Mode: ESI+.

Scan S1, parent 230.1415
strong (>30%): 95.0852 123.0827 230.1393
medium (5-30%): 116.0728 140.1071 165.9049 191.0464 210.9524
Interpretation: Tentative composition C11H20NO4+. A better scan would help confirm this. Elutes at 1.7 min.

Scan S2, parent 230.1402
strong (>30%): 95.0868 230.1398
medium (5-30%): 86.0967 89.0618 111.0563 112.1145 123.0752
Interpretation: Likely formula C11H19NO4 ([M+H]+, ion C11H20NO4+). A better scan would help confirm this. (p = 0.75). Elutes at 1.7 min.
Peak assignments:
m/z 86.0967 C5H12N+
m/z 95.0868 C7H11+
m/z 230.1398 C11H20NO4+ precursor

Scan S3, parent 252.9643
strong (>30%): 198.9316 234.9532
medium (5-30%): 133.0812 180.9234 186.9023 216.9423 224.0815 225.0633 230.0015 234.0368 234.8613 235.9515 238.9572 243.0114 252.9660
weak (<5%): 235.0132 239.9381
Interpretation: Likely inorganic or metal-containing ion. (p = 0.80). Elutes at 1.7 min.

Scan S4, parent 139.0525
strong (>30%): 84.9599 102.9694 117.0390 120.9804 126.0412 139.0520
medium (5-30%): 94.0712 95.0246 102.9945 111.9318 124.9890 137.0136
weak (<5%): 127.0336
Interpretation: Likely inorganic or metal-containing ion. (p = 0.80). Elutes at 1.7 min.

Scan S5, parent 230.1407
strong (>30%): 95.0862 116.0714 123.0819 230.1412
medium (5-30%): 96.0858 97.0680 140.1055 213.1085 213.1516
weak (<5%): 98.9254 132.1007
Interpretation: Likely formula C11H19NO4 ([M+H]+, ion C11H20NO4+). (p = 0.79). Elutes at 1.7 min.
Peak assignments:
m/z 95.0862 C7H11+
m/z 116.0714 C5H10NO2+
m/z 123.0819 C8H11O+
m/z 132.1007 C6H14NO2+ (loss of C5H6O2)
m/z 140.1055 C8H14NO+ (loss of C3H6O3)
m/z 230.1412 C11H20NO4+ precursor

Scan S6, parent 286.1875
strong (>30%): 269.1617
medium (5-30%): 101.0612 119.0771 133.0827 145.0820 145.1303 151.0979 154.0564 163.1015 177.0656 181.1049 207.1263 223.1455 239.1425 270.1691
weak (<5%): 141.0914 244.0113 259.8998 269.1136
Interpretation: Likely formula C11H24O7 ([M+NH4]+, ion C11H28NO7+). A better scan would help confirm this. (p = 0.86). Elutes at 1.7 min.
Peak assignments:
m/z 101.0612 C5H9O2+
m/z 141.0914 C8H13O2+
m/z 151.0979 C6H15O4+
m/z 269.1617 C11H25O7+ (loss of NH3)
Ranked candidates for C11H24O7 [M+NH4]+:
0.22 1,3-bis[2-(2-hydroxyethoxy)ethoxy]propan-2-ol, OCCOCCOCC(O)COCCOCCO
0.08 OCCOCC(CO)(COCCO)COCCO
0.04 COCC(O)COCC(O)COCC(O)COC
0.03 COCC(CO)(CO)COCC(CO)(CO)CO
0.03 OCCOCCOCCOCC(CO)(CO)CO
0.60 other

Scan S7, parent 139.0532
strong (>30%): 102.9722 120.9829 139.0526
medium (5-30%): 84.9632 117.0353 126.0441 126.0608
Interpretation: Likely inorganic or metal-containing ion. (p = 0.80). Elutes at 1.7 min.

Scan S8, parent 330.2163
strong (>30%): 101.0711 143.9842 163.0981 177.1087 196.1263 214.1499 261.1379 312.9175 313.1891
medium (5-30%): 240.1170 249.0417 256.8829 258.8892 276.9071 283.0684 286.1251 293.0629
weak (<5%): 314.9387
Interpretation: Losses from the precursor: NH3 to 313.1891. Low-mass fragments fit 101.0711 C4H9N2O+. Elutes at 1.7 min.

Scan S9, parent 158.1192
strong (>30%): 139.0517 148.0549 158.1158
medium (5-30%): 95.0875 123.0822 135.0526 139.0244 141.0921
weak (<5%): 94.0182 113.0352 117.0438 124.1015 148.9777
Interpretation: Tentative composition C8H16NO2+. Some main peaks are unassigned, so the spectrum may be mixed. Elutes at 1.8 min.

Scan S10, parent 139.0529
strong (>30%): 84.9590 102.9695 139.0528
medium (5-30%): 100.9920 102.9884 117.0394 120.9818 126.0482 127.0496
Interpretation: Likely inorganic or metal-containing ion. (p = 0.80). Elutes at 1.8 min.

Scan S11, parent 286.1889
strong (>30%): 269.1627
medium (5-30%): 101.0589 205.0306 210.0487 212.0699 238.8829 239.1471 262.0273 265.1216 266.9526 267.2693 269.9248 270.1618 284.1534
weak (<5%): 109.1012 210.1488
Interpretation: Likely formula C11H24O7 ([M+NH4]+, ion C11H28NO7+). A better scan would help confirm this. (p = 0.78). Elutes at 1.8 min.
Peak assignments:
m/z 101.0589 C5H9O2+
m/z 109.1012 C8H13+
m/z 239.1471 C10H23O6+ (loss of CH5NO)
m/z 269.1627 C11H25O7+ (loss of NH3)
Ranked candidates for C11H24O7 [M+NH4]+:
0.19 1,3-bis[2-(2-hydroxyethoxy)ethoxy]propan-2-ol, OCCOCCOCC(O)COCCOCCO
0.07 OCCOCC(CO)(COCCO)COCCO
0.03 COCC(O)COCC(O)COCC(O)COC
0.03 COCC(CO)(CO)COCC(CO)(CO)CO
0.03 OCCOCCOCCOCC(CO)(CO)CO
0.65 other

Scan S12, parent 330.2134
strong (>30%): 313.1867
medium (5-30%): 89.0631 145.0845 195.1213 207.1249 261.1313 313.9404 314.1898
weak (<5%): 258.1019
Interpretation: Tentative composition C13H32NO8+. This ion alone may not settle the call. (p = 0.71). Elutes at 1.8 min.
Peak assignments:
m/z 145.0845 C7H13O3+
m/z 195.1213 C8H19O5+
m/z 313.1867 C13H29O8+ (loss of NH3)

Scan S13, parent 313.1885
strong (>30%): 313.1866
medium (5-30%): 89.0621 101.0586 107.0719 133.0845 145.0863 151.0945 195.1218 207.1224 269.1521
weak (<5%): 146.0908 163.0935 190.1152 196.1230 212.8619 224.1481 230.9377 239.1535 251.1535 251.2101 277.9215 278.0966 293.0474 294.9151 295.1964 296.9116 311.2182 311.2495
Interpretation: The ion is C13H29O8+. A better scan would help confirm this. Elutes at 1.8 min.

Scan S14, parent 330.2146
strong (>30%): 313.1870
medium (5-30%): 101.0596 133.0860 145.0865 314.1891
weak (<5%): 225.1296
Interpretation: Tentative composition C13H32NO8+. This ion alone may not settle the call. (p = 0.58). Elutes at 1.9 min.
Peak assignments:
m/z 101.0596 C5H9O2+
m/z 133.0860 C6H13O3+
m/z 145.0865 C7H13O3+
m/z 313.1870 C13H29O8+ (loss of NH3)

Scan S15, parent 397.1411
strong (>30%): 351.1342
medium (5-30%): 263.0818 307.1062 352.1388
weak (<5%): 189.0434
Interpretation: Losses from the precursor: CH2O2 to 351.1342. Ranked ion formulas (unconfirmed): C21H21N2O6+ 0.71. The first would be C21H20N2O6 as [M+H]+. Assuming C21H21N2O6+: fragments: 351.1342 C20H19N2O4+, 307.1062 C18H15N2O3+, 263.0818 C16H11N2O2+. Elutes at 1.9 min.

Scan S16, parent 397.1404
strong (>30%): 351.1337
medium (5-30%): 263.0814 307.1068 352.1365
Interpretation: Losses from the precursor: CH2O2 to 351.1337. Ranked ion formulas (unconfirmed): C18H25N2O6S+ 0.09. Elutes at 1.9 min.

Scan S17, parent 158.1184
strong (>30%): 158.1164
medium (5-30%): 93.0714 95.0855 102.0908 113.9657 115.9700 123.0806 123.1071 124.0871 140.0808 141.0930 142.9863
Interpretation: Likely formula C8H15NO2 ([M+H]+, ion C8H16NO2+). (p = 0.86). Elutes at 1.9 min.
Peak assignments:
m/z 93.0714 C7H9+ (loss of CH7NO2)
m/z 95.0855 C7H11+ (loss of CH5NO2)
m/z 102.0908 C5H12NO+ (loss of C3H4O)
m/z 123.0806 C8H11O+ (loss of H2O + NH3)
m/z 141.0930 C8H13O2+ (loss of NH3)
m/z 158.1164 C8H16NO2+ precursor
Ranked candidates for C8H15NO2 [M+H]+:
0.20 tranexamic acid, NCC1CCC(C(=O)O)CC1
0.80 other

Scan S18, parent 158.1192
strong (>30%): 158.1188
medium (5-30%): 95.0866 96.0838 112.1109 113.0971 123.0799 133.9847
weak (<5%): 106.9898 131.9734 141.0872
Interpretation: Tentative composition C8H16NO2+. A better scan would help confirm this. (p = 0.71). Elutes at 1.9 min.
Peak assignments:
m/z 95.0866 C7H11+ (loss of CH5NO2)
m/z 112.1109 C7H14N+ (loss of CH2O2)
m/z 113.0971 C7H13O+ (loss of CH3NO)
m/z 123.0799 C8H11O+ (loss of H2O + NH3)
m/z 158.1188 C8H16NO2+ precursor
Ranked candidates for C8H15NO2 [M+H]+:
0.19 tranexamic acid, NCC1CCC(C(=O)O)CC1
0.81 other

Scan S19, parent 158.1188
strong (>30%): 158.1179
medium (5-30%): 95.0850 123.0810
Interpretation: The ion is C8H16NO2+. A better scan would help confirm this. (p = 0.98). Elutes at 1.9 min.
Peak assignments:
m/z 95.0850 C7H11+ (loss of CH5NO2)
m/z 123.0810 C8H11O+ (loss of H2O + NH3)
m/z 158.1179 C8H16NO2+ precursor

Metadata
Source: Homo sapiens
Mass spectrometer: maXis
Sample: method: C18 reverse phase, ESI positive, maXis; clinical group: healthy; material: facial skin swab; extract: ethanol-water 1:1
Study: Shiseido skin samples
Tags: skin, beauty products
